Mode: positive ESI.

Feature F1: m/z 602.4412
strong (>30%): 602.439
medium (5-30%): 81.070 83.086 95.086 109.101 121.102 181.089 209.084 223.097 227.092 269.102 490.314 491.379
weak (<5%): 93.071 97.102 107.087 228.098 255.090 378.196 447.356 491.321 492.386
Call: Small ions: 121.102 C9H13+, 109.101 C8H13+, 95.086 C7H11+, 83.086 C6H11+, 81.070 C6H9+. No confident formula. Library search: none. RT = 6.2 min

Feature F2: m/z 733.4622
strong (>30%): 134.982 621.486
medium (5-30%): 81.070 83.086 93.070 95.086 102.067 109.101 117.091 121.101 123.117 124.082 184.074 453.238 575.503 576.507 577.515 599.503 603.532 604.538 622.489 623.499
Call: Small ions: 123.117 C9H15+, 121.101 C9H13+, 117.091 C6H13O2+, 109.101 C8H13+, 95.086 C7H11+, 93.070 C7H9+, 83.086 C6H11+, 81.070 C6H9+. No confident formula. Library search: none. RT = 6.2 min

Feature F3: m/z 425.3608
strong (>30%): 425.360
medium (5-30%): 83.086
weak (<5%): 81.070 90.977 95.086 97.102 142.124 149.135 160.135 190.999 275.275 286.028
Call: Small ions: 97.102 C7H13+, 95.086 C7H11+, 83.086 C6H11+, 81.070 C6H9+. No confident formula. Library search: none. RT = 6.3 min

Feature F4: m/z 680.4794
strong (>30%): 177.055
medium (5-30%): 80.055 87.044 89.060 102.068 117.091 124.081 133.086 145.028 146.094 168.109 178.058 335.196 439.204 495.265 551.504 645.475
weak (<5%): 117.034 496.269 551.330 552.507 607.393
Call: Best ion formula, uncertain: C42H67NO4P+. This ion alone may not settle the call. RT = 6.4 min

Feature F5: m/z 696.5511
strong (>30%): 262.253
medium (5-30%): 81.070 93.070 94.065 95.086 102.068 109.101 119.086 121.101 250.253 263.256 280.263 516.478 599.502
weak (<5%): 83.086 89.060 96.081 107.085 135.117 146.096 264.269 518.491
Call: Small ions: 121.101 C9H13+, 119.086 C9H11+, 109.101 C8H13+, 95.086 C7H11+, 94.065 C6H8N+, 93.070 C7H9+, 81.070 C6H9+. No confident formula. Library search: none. RT = 6.3 min

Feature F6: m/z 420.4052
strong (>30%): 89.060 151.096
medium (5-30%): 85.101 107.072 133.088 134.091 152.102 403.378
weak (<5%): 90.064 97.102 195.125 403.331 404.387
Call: Tentatively 2-[2-(2-octadecoxyethoxy)ethoxy]ethanol, CCCCCCCCCCCCCCCCCCOCCOCCOCCO or a related isomer (C24H50O4, [M+NH4]+). RT = 6.3 min.
Peak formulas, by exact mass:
- 85.101: C6H13+
- 97.102: C7H13+
- 151.096: C6H15O4+
- 403.378: C24H51O4+
Possible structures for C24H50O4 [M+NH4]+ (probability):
- 2-[2-(2-octadecoxyethoxy)ethoxy]ethanol, CCCCCCCCCCCCCCCCCCOCCOCCOCCO: 0.66
- CC(C)CCCCCCCCCCCCCCCOCCOCCOCCO (in silico): 0.03
- something else: 0.31

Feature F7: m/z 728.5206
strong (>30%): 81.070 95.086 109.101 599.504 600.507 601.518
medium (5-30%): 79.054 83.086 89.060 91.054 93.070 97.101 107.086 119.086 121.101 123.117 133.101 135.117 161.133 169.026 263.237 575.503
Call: [M+NH4]+ of C40H71O8P; probably CCCCCC=CCC=CCCCCCCCC(=O)OCC(COP(=O)(O)OC)OC(=O)CCCCCCCC=CCC=CCCCCC or a near isomer. RT = 6.2 min.
Peak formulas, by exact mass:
- 79.054: C6H7+
- 81.070: C6H9+
- 83.086: C6H11+
- 91.054: C7H7+
- 93.070: C7H9+
- 95.086: C7H11+
- 97.101: C7H13+
- 107.086: C8H11+
- 109.101: C8H13+
- 119.086: C9H11+
- 121.101: C9H13+
- 123.117: C9H15+
- 133.101: C10H13+
- 135.117: C10H15+
- 161.133: C12H17+
- 169.026: C4H10O5P+
- 263.237: C18H31O+
- 575.503: C37H67O4+
- 599.504: C39H67O4+
- 601.518: C39H69O4+
Possible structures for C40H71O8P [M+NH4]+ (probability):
- CCCCCC=CCC=CCCCCCCCC(=O)OCC(COP(=O)(O)OC)OC(=O)CCCCCCCC=CCC=CCCCCC: 0.71
- CCC=CCC=CCC=CCCCCCCCCCC(=O)OC(COC(=O)CCCCCCCC=CCCCCCC)COP(=O)(O)OC: 0.03
- something else: 0.26

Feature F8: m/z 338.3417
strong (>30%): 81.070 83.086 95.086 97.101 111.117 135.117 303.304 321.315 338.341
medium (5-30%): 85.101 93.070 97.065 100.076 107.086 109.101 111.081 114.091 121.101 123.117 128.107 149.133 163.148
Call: C22H44NO+; most likely C22H43NO as [M+H]+. No structure assigned. Likely class: Fatty Acyls. RT = 6.2 min.
Peak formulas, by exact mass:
- 81.070: C6H9+
- 83.086: C6H11+
- 85.101: C6H13+
- 93.070: C7H9+
- 95.086: C7H11+
- 97.065: C6H9O+
- 97.101: C7H13+
- 100.076: C5H10NO+
- 107.086: C8H11+
- 109.101: C8H13+
- 111.081: C7H11O+
- 111.117: C8H15+
- 114.091: C6H12NO+
- 121.101: C9H13+
- 123.117: C9H15+
- 128.107: C7H14NO+
- 135.117: C10H15+
- 149.133: C11H17+
- 163.148: C12H19+
- 303.304: C22H39+
- 321.315: C22H41O+
- 338.341: C22H44NO+ (precursor)

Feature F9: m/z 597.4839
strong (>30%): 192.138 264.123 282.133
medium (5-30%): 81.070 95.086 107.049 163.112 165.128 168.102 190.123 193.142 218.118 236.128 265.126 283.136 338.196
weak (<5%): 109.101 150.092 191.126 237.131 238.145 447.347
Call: Small ions: 165.128 C11H17O+, 163.112 C11H15O+, 107.049 C7H7O+, 95.086 C7H11+, 81.070 C6H9+. No confident formula. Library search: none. RT = 6.2 min

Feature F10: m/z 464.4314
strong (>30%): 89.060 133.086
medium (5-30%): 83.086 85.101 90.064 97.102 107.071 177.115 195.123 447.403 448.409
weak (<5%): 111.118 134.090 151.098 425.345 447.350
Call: Tentatively 2-[2-[2-(2-octadecoxyethoxy)ethoxy]ethoxy]ethanol, CCCCCCCCCCCCCCCCCCOCCOCCOCCOCCO or a related isomer (C26H54O5, [M+NH4]+). RT = 6.3 min.
Peak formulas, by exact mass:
- 83.086: C6H11+
- 85.101: C6H13+
- 97.102: C7H13+
- 195.123: C8H19O5+
- 447.403: C26H55O5+
Possible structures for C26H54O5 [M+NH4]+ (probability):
- 2-[2-[2-(2-octadecoxyethoxy)ethoxy]ethoxy]ethanol, CCCCCCCCCCCCCCCCCCOCCOCCOCCOCCO: 0.69
- something else: 0.31

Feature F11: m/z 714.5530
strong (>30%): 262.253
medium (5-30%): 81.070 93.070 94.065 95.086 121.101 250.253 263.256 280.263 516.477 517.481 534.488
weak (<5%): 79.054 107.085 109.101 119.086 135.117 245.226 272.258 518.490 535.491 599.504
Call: Tentatively the lipid HexCer 34:2;O3 (C40H75NO9, [M+H]+). RT = 6.3 min.
Peak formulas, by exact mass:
- 81.070: C6H9+
- 93.070: C7H9+
- 94.065: C6H8N+
- 95.086: C7H11+
- 107.085: C8H11+
- 121.101: C9H13+
- 135.117: C10H15+
- 245.226: C18H29+
- 250.253: C17H32N+
- 262.253: C18H32N+
- 272.258: C16H34NO2+
- 280.263: C18H34NO+
- 516.477: C34H62NO2+
- 534.488: C34H64NO3+
- 599.504: C39H67O4+

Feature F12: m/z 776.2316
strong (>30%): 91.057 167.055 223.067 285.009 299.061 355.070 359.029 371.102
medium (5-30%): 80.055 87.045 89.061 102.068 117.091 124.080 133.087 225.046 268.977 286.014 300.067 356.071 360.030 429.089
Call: Likely siloxane background ion. RT = 6.3 min

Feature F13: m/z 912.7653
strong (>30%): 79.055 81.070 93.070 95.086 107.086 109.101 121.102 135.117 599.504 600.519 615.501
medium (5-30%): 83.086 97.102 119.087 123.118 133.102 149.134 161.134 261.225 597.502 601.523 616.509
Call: The ion is C57H102NO7+. This scan alone may not settle the call. RT = 6.4 min.
Peak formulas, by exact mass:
- 79.055: C6H7+
- 81.070: C6H9+
- 83.086: C6H11+
- 93.070: C7H9+
- 95.086: C7H11+
- 97.102: C7H13+
- 107.086: C8H11+
- 109.101: C8H13+
- 123.118: C9H15+
- 133.102: C10H13+
- 135.117: C10H15+
- 599.504: C39H67O4+
- 600.519: C35H70NO6+
- 615.501: C39H67O5+
- 616.509: C39H68O5+•

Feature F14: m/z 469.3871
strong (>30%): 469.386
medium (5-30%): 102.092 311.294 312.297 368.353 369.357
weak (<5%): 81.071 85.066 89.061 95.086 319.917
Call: The ion is C26H54NaO5+. This ion alone may not settle the call. RT = 6.3 min

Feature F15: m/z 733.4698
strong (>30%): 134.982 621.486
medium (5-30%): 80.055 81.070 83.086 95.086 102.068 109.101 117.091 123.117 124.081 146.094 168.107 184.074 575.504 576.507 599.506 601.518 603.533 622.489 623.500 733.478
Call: Small ions: 123.117 C9H15+, 117.091 C6H13O2+, 109.101 C8H13+, 95.086 C7H11+, 83.086 C6H11+, 81.070 C6H9+. No confident formula. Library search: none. RT = 6.3 min

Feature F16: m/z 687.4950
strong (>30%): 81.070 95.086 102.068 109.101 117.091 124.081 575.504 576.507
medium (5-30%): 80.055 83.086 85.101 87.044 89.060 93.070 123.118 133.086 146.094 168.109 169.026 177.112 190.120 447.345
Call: C38H72O8P+; most likely C38H71O8P as [M+H]+. No structure assigned. This scan alone may not settle the call. RT = 6.3 min.
Peak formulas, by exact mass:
- 81.070: C6H9+
- 83.086: C6H11+
- 85.101: C6H13+
- 87.044: C4H7O2+
- 93.070: C7H9+
- 95.086: C7H11+
- 109.101: C8H13+
- 117.091: C6H13O2+
- 169.026: C4H10O5P+
- 575.504: C37H67O4+
Possible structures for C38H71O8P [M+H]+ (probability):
- CCCCCC=CCC=CCCCCCCCC(=O)OC(COC(=O)CCCCCCCCCCCCCCC)COP(=O)(O)OC: 0.15
- CCCCCCCC=CCCCCCCCC(=O)OCC(COP(=O)(O)OC)OC(=O)CCCCCCCC=CCCCCCCC: 0.03
- something else: 0.82

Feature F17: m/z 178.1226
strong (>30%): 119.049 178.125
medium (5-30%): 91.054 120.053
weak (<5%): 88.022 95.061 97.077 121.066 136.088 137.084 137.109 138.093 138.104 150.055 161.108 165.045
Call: Neutral losses: C3H9N to 119.049. Ranked ion formulas (unconfirmed): C11H16NO+, score 0.69. Top candidate: [M+H]+ of C11H15NO. If C11H16NO+: assigned ions: 119.049 C8H7O+, 91.054 C7H7+. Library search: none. RT = 6.2 min

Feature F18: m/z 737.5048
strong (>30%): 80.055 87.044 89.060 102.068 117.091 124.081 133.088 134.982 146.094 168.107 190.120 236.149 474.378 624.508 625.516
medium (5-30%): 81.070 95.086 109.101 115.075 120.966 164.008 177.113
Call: Small ions: 117.091 C6H13O2+, 115.075 C6H11O2+, 109.101 C8H13+, 89.060 C4H9O2+, 87.044 C4H7O2+, 81.070 C6H9+. No confident formula. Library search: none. RT = 6.2 min

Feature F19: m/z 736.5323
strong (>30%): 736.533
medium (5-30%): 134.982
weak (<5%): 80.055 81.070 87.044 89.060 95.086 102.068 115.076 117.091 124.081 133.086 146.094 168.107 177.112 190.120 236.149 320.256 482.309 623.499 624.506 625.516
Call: Best ion formula, uncertain: C40H75NNaO9+. This scan alone may not settle the call. RT = 6.3 min.
Peak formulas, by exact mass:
- 81.070: C6H9+
- 87.044: C4H7O2+
- 95.086: C7H11+
- 115.076: C6H11O2+
- 117.091: C6H13O2+
- 146.094: C8H13NNa+
- 190.120: C10H17NNaO+
- 236.149: C10H22NO5+
- 320.256: C18H35NNaO2+
- 482.309: C24H45NNaO7+
- 624.506: C33H70NO9+
- 625.516: C39H70NaO4+
- 736.533: C40H75NNaO9+ (precursor)

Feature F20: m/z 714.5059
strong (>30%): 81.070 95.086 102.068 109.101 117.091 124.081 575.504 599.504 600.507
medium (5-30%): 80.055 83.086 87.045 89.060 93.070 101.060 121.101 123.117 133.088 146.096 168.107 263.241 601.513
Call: Best ion formula, uncertain: C39H73NO8P+. RT = 6.3 min.
Peak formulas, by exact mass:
- 81.070: C6H9+
- 83.086: C6H11+
- 87.045: C4H7O2+
- 93.070: C7H9+
- 95.086: C7H11+
- 101.060: C5H9O2+
- 109.101: C8H13+
- 117.091: C6H13O2+
- 121.101: C9H13+
- 123.117: C9H15+
- 575.504: C37H67O4+

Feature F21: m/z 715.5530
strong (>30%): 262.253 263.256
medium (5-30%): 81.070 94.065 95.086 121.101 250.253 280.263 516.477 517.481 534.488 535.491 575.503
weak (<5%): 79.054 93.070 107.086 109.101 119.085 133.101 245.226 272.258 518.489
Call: Small ions: 121.101 C9H13+, 95.086 C7H11+, 94.065 C6H8N+, 81.070 C6H9+. No confident formula. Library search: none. RT = 6.3 min

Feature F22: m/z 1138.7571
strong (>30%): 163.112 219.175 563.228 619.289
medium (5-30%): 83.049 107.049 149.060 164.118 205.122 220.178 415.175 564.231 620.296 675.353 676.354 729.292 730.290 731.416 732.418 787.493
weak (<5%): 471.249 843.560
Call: Best ion formula, uncertain: C69H104NO12+. RT = 6.3 min.
Peak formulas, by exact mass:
- 83.049: C5H7O+
- 107.049: C7H7O+
- 149.060: C9H9O2+
- 163.112: C11H15O+
- 205.122: C13H17O2+
- 219.175: C15H23O+
- 415.175: C23H27O7+
- 675.353: C40H51O9+
- 729.292: C41H45O12+
- 731.416: C44H59O9+
- 787.493: C52H67O6+
Possible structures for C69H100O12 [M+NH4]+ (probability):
- CC(C)(C)c1cc(CCC(=O)OC(OC(=O)CCc2cc(C(C)(C)C)c(O)c(C(C)(C)C)c2)(OC(=O)CCc2cc(C(C)(C)C)c(O)c(C(C)(C)C)c2)OC(=O)CCc2cc(C(C)(C)C)c(O)c(C(C)(C)C)c2)cc(C(C)(C)C)c1O: 0.11
- CC(C)(C)c1cc(CCC(=O)OCC(COC(=O)CCc2cc(C(C)(C)C)c(O)c(C(C)(C)C)c2)(COC(=O)CCc2cc(C(C)(C)C)c(O)c(C(C)(C)C)c2)COC(=O)CCc2cc(C(C)(C)C)c(O)c(C(C)(C)C)c2)ccc1O: 0.09
- something else: 0.80

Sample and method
Sample origin: Zea mays with Bacillus subtilis
MS platform: Q-Exactive
Preparation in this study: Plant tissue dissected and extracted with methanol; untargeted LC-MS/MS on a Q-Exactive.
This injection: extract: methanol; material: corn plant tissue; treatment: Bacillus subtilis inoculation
Study: Corn-Bacillus Interaction V
Repository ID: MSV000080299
